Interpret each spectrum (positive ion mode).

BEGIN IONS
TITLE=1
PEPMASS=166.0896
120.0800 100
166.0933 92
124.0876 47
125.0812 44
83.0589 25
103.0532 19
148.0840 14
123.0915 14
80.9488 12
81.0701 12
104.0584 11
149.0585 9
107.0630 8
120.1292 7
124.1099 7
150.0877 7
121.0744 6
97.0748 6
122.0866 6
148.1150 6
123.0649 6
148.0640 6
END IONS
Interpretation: No formula scored well. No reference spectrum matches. Elutes at 9.3 min.

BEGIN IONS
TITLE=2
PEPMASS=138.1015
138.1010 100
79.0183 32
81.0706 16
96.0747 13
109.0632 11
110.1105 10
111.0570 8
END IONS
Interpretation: Ion formula probably C7H12N3+. This scan alone may not settle the call. Elutes at 9.3 min.

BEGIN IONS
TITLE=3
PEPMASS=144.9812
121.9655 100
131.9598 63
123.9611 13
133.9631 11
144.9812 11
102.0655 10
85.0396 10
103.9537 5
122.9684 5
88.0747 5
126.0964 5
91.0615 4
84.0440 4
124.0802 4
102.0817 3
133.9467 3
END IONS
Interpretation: Reads as inorganic or metal-containing ion. Elutes at 9.4 min.

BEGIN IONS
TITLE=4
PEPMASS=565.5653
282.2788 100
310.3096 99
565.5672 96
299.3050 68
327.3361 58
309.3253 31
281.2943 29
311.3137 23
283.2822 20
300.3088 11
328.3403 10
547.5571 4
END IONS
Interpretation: Fragment formulas: 327.3361 C20H43N2O+, 310.3096 C20H40NO+, 299.3050 C18H39N2O+, 282.2788 C18H36NO+. [M+H]+ of C36H72N2O2; probably N-[2-(hexadecanoylamino)ethyl]octadecanamide, CCCCCCCCCCCCCCCCCC(=O)NCCNC(=O)CCCCCCCCCCCCCCC or a near isomer. Class: Fatty Acyls. Elutes at 9.6 min.
Candidates for C36H72N2O2 [M+H]+, with the chance of each: 0.73 N-[2-(hexadecanoylamino)ethyl]octadecanamide, CCCCCCCCCCCCCCCCCC(=O)NCCNC(=O)CCCCCCCCCCCCCCC; 0.27 something else

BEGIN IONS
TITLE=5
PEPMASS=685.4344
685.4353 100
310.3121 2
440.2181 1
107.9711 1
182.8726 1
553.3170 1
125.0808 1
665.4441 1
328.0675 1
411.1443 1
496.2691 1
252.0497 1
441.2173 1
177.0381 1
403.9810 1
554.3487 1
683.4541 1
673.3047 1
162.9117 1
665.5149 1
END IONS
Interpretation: Ion formula probably C42H63NaO4P+. This scan alone may not settle the call. Elutes at 9.6 min.

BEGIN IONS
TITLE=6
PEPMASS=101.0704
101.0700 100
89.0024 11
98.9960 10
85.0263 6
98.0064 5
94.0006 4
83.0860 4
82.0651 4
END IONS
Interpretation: Ion formula probably C4H9N2O+. Elutes at 9.7 min.

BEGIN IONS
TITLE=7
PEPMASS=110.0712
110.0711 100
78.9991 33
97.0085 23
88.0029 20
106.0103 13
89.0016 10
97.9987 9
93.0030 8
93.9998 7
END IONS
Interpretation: Likely formula C5H7N3 ([M+H]+, ion C5H8N3+). Elutes at 9.8 min.

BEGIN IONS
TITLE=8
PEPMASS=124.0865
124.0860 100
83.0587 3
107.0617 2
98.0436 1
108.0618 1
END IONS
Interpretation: The ion is C6H10N3+. This scan alone may not settle the call. Elutes at 9.8 min.

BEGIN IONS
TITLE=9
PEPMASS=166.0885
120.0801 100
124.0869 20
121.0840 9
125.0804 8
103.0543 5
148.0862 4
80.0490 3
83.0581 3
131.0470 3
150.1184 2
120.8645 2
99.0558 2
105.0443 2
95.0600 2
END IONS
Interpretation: Ion formula probably C6H16NO2S+. This scan alone may not settle the call. Elutes at 9.8 min.

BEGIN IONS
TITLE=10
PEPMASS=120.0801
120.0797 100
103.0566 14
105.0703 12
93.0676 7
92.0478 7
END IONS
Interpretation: Mass differences fit C2H4 to 92.0478. The ion is C8H10N+. May be an in-source fragment. Elutes at 9.8 min.

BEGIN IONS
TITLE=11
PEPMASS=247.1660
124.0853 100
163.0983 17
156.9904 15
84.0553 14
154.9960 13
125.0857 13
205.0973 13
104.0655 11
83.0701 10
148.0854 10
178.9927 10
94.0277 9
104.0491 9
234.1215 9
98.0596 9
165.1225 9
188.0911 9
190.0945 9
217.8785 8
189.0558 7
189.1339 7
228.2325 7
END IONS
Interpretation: Ion formula probably C12H19N6+. This scan alone may not settle the call. Elutes at 9.9 min.

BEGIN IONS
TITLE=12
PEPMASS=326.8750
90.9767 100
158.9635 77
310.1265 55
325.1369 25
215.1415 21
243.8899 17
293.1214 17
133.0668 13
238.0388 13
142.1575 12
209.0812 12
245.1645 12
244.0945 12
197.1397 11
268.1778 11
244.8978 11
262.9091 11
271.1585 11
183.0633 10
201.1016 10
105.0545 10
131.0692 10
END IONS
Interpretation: Reads as salt cluster ion (C2H4O4Cl2F3Na3K+). This scan alone may not settle the call. Elutes at 9.9 min.

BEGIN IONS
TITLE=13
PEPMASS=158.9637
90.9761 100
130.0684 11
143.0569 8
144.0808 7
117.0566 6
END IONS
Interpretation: Reads as salt cluster ion (C2H2O4Na3+). This scan alone may not settle the call. Elutes at 9.9 min.

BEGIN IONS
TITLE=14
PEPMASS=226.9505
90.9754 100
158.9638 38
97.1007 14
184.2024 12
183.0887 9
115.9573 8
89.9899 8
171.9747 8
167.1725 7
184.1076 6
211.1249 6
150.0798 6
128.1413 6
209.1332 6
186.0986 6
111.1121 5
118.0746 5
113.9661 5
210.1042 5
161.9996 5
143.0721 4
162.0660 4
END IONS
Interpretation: Reads as salt cluster ion (C3H3O6Na4+). Elutes at 9.9 min.

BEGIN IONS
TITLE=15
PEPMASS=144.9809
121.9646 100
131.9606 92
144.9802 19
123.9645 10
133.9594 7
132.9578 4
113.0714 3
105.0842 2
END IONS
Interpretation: Reads as inorganic or metal-containing ion. Elutes at 10.0 min.

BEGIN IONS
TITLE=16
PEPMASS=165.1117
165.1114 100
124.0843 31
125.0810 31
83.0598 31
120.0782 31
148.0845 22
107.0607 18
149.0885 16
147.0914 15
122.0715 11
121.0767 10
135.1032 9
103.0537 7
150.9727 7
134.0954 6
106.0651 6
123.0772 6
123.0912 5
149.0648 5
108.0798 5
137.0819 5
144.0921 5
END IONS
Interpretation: Mass differences fit NH3 to 148.0845. Ion formula probably C6H14N4Na+. The call may need more than this one scan. Elutes at 10.0 min.

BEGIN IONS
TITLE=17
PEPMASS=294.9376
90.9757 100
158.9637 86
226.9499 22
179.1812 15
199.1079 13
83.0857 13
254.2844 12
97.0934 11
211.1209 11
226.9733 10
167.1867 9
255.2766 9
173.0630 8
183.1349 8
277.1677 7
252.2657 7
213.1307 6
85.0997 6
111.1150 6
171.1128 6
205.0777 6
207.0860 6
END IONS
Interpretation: Fragments with one fitting formula: 85.0997 C6H13+, 83.0857 C6H11+. No formula scored well. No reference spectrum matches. Elutes at 10.0 min.

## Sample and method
Source given for the study: Homo sapiens
Acquired on: maXis
Preparation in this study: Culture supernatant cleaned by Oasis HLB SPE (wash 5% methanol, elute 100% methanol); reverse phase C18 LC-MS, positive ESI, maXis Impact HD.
Material: culture supernatant
Medium: reinforced clostridial medium
Extract: SPE, 100% methanol elution
Method: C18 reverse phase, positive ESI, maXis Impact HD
Strain: Lactobacillus crispatus EX533959VC04
Setting: aerobic
Title: HMP cultures full set
Tags: bacteria, cultures, gut
